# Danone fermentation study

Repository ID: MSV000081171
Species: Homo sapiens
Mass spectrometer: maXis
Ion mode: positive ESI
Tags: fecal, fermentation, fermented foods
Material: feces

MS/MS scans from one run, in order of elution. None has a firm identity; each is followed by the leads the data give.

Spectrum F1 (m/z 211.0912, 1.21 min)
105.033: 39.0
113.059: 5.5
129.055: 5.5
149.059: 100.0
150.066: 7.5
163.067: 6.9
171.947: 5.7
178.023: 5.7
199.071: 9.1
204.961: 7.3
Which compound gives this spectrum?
Unknown.

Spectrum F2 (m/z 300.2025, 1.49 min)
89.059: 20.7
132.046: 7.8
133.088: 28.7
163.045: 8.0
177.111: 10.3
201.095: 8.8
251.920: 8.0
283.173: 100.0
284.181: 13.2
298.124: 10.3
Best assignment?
Fragments with one fitting formula: 89.059 C4H9O2+.

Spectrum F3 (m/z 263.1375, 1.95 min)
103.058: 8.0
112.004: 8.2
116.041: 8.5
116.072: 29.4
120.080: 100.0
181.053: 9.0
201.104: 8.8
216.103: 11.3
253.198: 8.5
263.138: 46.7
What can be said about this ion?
Fragments with one fitting formula: 120.080 C8H10N+.
